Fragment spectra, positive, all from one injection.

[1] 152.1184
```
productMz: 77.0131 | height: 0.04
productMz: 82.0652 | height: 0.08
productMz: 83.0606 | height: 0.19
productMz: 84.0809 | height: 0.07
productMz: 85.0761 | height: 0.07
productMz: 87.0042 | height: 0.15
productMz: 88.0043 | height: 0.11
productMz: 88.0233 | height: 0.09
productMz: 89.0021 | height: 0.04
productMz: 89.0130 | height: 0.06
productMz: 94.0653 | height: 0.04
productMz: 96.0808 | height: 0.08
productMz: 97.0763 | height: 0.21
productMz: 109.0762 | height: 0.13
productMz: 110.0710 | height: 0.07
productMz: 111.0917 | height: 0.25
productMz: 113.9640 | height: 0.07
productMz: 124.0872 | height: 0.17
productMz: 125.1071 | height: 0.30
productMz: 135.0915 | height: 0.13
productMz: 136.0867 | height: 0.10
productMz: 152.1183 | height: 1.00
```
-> Best ion formula, uncertain: C8H14N3+. Estimated probability 0.84. It comes off at 9 s.
Assigned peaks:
- 152.1183 = C8H14N3+ precursor
- 136.0867 = C7H10N3+ loss of CH4
- 135.0915 = C8H11N2+ loss of NH3
- 125.1071 = C7H13N2+ loss of HCN
- 124.0872 = C6H10N3+ loss of C2H4
- 111.0917 = C6H11N2+ loss of C2H3N
- 110.0710 = C5H8N3+ loss of C3H6
- 109.0762 = C6H9N2+ loss of C2H5N
- 97.0763 = C5H9N2+ loss of C3H5N
- 96.0808 = C6H10N+ loss of C2H4N2
- 94.0653 = C6H8N+ loss of C2H6N2
- 85.0761 = C4H9N2+ loss of C4H5N
- 84.0809 = C5H10N+ loss of C3H4N2
- 83.0606 = C4H7N2+ loss of C4H7N
- 82.0652 = C5H8N+ loss of C3H6N2
- 77.0131 = C4HN2+ loss of C4H13N

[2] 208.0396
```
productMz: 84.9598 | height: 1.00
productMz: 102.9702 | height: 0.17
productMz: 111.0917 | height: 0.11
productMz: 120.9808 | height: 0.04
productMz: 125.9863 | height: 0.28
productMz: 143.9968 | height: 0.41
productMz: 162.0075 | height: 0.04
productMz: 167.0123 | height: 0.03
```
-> Probably not a sample metabolite as such: calcium adduct ion, CaC7H10N3O2+. Estimated probability 0.60. It comes off at 9 s.

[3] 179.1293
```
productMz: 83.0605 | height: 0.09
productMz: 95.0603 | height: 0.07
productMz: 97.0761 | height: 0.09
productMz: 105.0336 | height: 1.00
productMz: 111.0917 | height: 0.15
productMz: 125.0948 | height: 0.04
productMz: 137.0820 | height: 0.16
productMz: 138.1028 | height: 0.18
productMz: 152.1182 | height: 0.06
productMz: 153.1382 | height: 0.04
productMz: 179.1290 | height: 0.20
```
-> Best ion formula, uncertain: C9H15N4+. This spectrum alone may not be enough to confirm it. It comes off at 9 s.

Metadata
Instrument: Q Exactive
Run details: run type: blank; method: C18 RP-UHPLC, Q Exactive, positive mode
